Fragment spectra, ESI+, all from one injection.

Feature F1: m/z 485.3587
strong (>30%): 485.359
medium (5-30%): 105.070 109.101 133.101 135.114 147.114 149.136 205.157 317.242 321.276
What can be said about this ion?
Tentative composition C31H49O4+. This scan alone may not settle the call. RT 10.5 min.

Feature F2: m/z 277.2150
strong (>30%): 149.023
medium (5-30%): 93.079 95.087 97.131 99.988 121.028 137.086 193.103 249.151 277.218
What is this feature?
Tentative composition C18H29O2+. This scan alone may not settle the call. Much of the strong signal is not assigned to this ion. RT 11.1 min.

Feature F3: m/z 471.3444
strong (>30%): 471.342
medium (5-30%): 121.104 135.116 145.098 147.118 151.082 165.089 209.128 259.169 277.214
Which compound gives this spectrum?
Tentative composition C30H47O4+. This scan alone may not settle the call. RT 10.8 min.

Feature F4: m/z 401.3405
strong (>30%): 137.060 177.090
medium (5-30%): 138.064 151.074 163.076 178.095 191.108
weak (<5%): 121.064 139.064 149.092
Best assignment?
Ion formula C27H45O2+; adduct and structure open. Likely class: Prenol lipids. This scan alone may not settle the call. RT 12.3 min.
Ranked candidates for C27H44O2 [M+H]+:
CC(=CCCC1(C)CCc2cc(O)cc(C)c2O1)CCCC(C)CCCC(C)C (30%)
not listed (70%)

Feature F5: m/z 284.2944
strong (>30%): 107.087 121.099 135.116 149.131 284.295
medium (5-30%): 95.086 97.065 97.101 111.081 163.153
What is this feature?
Assigned ions: 149.131 C11H17+, 135.116 C10H15+. Tentative composition C18H38NO+. Much of the strong signal is not assigned to this ion. RT 12.5 min.

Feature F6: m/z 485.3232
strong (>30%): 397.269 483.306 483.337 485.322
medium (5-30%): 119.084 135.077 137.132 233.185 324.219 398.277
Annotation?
Tentative composition C28H46NaO5+. Another ion of the same compound would help confirm this. RT 10.9 min.

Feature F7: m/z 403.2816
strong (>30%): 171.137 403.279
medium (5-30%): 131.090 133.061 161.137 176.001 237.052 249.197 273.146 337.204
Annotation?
Tentative composition C25H39O4+. This scan alone may not settle the call. RT 11.9 min.

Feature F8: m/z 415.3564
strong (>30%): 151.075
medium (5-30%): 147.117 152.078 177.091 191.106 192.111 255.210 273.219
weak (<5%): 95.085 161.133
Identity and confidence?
Assigned ions: 273.219 C19H29O+, 255.210 C19H27+, 191.106 C12H15O2+, 177.091 C11H13O2+, 151.075 C9H11O2+, 147.117 C11H15+. Tentative composition C28H47O2+. Likely class: Prenol lipids. RT 12.7 min.
Ranked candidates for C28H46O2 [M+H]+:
CC(C)=CCCC(C)CCCC(C)CCCC1(C)CCc2cc(O)c(C)c(C)c2O1 (28%)
CC(C)=CCCC(C)CCCC(C)CCCC1(C)CCc2c(C)c(O)cc(C)c2O1 (13%)
not listed (59%)

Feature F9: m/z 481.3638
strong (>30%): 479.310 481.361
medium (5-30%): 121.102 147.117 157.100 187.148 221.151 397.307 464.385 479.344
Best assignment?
Small ions: 147.117 C11H15+, 121.102 C9H13+. RT 11.1 min.

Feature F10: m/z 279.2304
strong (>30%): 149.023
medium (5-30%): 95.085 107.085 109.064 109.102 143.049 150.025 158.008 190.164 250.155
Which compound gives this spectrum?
Ion formula C18H31O2+; adduct and structure open. This scan alone may not settle the call. Much of the strong signal is not assigned to this ion. RT 11.1 min.

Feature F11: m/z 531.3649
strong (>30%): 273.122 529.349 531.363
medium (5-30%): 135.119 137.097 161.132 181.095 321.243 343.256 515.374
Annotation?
Main product ions: 321.243 C20H33O3+, 161.132 C12H17+, 137.097 C9H13O+. Tentative composition C30H52NaO6+. RT 10.7 min.

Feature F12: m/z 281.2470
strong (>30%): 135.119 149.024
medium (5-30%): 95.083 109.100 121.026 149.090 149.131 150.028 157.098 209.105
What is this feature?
Tentative composition C18H33O2+. This scan alone may not settle the call. Much of the strong signal is not assigned to this ion. RT 10.5 min.

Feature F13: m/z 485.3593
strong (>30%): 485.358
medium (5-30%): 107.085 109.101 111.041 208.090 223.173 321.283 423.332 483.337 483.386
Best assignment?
Tentative composition C31H49O4+. This scan alone may not settle the call. RT 10.5 min.

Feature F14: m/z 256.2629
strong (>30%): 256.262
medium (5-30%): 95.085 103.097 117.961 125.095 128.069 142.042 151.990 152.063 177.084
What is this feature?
Tentative composition C16H34NO+. This scan alone may not settle the call. RT 11.3 min.

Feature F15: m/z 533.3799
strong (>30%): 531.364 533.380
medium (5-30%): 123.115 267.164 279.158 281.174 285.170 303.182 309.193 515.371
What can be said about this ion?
Losses from the precursor: H2O to 515.371. RT 11.2 min.

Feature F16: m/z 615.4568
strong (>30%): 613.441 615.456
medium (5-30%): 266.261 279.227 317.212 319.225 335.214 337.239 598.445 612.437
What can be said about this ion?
Tentative composition C36H64NaO6+. This scan alone may not settle the call. RT 12.4 min.

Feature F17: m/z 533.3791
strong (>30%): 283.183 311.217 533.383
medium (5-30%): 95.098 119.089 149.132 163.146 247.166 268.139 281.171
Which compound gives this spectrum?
Small ions: 149.132 C11H17+. RT 12.1 min.

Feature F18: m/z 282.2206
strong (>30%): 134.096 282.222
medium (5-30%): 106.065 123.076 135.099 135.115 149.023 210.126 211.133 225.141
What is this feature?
Peaks explained: 210.126 C15H16N+, 134.096 C9H12N+. [M+H]+ of C20H27N; probably DBDPA, CC(C)(C)c1ccc(Nc2ccc(C(C)(C)C)cc2)cc1 or a near isomer. Likely class: Benzene and substituted derivatives. RT 12.2 min.
Ranked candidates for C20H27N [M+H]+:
DBDPA, CC(C)(C)c1ccc(Nc2ccc(C(C)(C)C)cc2)cc1 (45%)
N-phenyl-4-(2,4,4-trimethylpentan-2-yl)aniline, CC(C)(C)CC(C)(C)c1ccc(Nc2ccccc2)cc1 (15%)
not listed (40%)

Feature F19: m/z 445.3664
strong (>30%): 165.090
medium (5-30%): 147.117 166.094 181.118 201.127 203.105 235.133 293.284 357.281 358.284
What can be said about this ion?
Fragment formulas: 357.281 C24H37O2+, 203.105 C13H15O2+, 201.127 C14H17O+, 165.090 C10H13O2+. Tentative composition C29H49O3+. RT 11.3 min.

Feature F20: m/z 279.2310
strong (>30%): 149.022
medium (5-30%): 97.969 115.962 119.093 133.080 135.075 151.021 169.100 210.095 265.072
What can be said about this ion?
Tentative composition C18H31O2+. This scan alone may not settle the call. Much of the strong signal is not assigned to this ion. RT 11.4 min.

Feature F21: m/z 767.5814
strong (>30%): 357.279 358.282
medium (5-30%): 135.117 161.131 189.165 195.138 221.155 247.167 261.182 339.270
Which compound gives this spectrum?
Fragment formulas: 357.279 C24H37O2+, 339.270 C24H35O+, 221.155 C14H21O2+, 195.138 C12H19O2+. [M+H]+ of C48H78O7; a weak lead is CC(CCC(=O)OC1CCC2(C)C(CCC3C2CC(O)C2(C)C(C(C)CCC(=O)O)CCC32)C1)C1CCC2C3CCC4CC(O)CCC4(C)C3CC(O)C12C or something close to it. Likely class: Steroids and steroid derivatives. RT 12.2 min.
Ranked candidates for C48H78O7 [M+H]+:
CC(CCC(=O)OC1CCC2(C)C(C1)CC(O)C1C2CCC2(C)C(C(C)CCC(=O)O)CCC12)C1CCC2C3C(O)CC4CC(O)CCC4(C)C3CCC12C (12%)
CC(CCC(=O)OC1CCC2(C)C(CCC3C2CC(O)C2(C)C(C(C)CCC(=O)O)CCC32)C1)C1CCC2C3CCC4CC(O)CCC4(C)C3CC(O)C12C (8%)
CC(CCC(=O)O)C1CCC2C3C(O)CC4CC(OC(=O)CCC(C)C5CCC6C7CCC8CC(O)CCC8(C)C7CC(O)C56C)CCC4(C)C3CCC12C (3%)
CC(CCC(=O)OC1CCC2(C)C(C1)CC(O)C1C2CCC2(C)C(C(C)CCC(=O)O)CCC12)C1CCC2C3CC(O)C4CC(O)CCC4(C)C3CCC12C (3%)
CC(CCC(=O)OC1CC2CC(O)CCC2(C)C2CCC3(C)C(C(C)CCC(=O)O)CCC3C12)C1CCC2C3C(O)CC4CC(O)CCC4(C)C3CCC12C (3%)
not listed (71%)

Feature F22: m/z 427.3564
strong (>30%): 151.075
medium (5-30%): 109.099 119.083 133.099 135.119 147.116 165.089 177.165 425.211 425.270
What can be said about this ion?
Tentative composition C29H47O2+. RT 10.9 min.
Ranked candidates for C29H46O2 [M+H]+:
Cholesta-3,5-dien-3-ol acetate, CC(=O)OC1=CC2=CCC3C(CCC4(C)C(C(C)CCCC(C)C)CCC34)C2(C)CC1 (6%)
CC(=O)OC1=CC2CCC3C(CCC4(C)C(C(C)CCCC(C)C)CCC34)C2(C)C=C1 (4%)
not listed (90%)

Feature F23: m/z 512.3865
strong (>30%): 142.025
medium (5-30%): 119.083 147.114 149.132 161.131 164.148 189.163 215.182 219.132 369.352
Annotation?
Ion formula C29H55NO4P+; adduct and structure open. This scan alone may not settle the call. RT 11.3 min.

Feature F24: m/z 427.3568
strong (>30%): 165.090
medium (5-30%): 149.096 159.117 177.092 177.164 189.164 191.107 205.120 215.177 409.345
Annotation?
Main product ions: 205.120 C13H17O2+, 165.090 C10H13O2+, 149.096 C10H13O+. Tentative composition C29H47O2+. RT 12.1 min.
Ranked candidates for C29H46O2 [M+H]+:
CC(C)=CCCC(C)=CCCC(C)CCCC1(C)CCc2c(C)c(O)c(C)c(C)c2O1 (30%)
not listed (70%)

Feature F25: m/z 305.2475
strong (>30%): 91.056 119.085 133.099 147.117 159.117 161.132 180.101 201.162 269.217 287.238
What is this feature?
Main product ions: 287.238 C20H31O+, 201.162 C15H21+, 161.132 C12H17+, 147.117 C11H15+. Ion formula C20H33O2+; adduct and structure open. RT 10.5 min.

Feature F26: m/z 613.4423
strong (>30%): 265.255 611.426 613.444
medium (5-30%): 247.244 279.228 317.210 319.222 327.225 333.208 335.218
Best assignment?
No annotation. RT 12.5 min.

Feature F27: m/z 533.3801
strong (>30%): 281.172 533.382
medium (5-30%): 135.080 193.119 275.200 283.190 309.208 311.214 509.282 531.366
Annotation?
No annotation. RT 11.7 min.

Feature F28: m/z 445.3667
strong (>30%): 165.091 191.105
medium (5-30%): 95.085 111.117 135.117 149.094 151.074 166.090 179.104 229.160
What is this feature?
Assigned ions: 191.105 C12H15O2+, 165.091 C10H13O2+, 151.074 C9H11O2+. Tentative composition C29H49O3+. RT 11.4 min.

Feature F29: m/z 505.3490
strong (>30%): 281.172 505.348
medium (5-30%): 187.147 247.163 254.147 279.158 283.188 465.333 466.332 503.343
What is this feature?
Candidate ion formulas, none certain: C25H49N2O8+ 0.11. RT 11.2 min.

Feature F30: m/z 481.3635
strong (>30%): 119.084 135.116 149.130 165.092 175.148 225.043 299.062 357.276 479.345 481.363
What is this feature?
Unknown. RT 11.2 min.

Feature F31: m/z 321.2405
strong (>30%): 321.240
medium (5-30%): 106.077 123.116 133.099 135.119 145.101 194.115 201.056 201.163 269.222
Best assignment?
Tentative composition C20H33O3+. This scan alone may not settle the call. RT 10.6 min.

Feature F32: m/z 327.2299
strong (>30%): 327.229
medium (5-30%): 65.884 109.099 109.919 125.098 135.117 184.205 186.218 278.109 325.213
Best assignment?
Tentative composition C20H32NaO2+. This scan alone may not settle the call. RT 10.5 min.

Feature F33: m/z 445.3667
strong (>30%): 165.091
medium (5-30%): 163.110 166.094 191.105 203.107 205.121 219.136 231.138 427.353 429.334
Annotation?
Assigned ions: 205.121 C13H17O2+, 203.107 C13H15O2+, 191.105 C12H15O2+, 165.091 C10H13O2+. Likely formula C29H48O3 ([M+H]+, ion C29H49O3+). Likely class: Prenol lipids. RT 12.1 min.
Ranked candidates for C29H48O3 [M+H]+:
Cc1c(C)c2c(c(C)c1O)CC(=O)C(C)(CCCC(C)CCCC(C)CCCC(C)C)O2 (10%)
Cc1c(C)c2c(c(C)c1O)CCC(C)(CCCC(C)CCCC(C)CCCC(C)C=O)O2 (in silico) (6%)
Cc1c(C)c2c(c(C)c1O)CCC(C)(CCCC(C)CCCC(C)CCCC1(C)CO1)O2 (in silico) (5%)
Cc1c(C)c2c(c(C=O)c1O)CCC(C)(CCCC(C)CCCC(C)CCCC(C)C)O2 (4%)
not listed (75%)

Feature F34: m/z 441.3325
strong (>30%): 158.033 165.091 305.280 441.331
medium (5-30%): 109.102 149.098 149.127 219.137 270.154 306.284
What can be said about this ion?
Small ions: 149.127 C6H17N2O2+, 109.102 C8H13+. RT 12.3 min.

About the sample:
The study covers: Homo sapiens, Rattus norvegicus
Instrument: maXis
Preparation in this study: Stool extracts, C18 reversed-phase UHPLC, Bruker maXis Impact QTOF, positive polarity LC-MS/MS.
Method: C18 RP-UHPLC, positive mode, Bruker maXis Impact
Material: stool
Title: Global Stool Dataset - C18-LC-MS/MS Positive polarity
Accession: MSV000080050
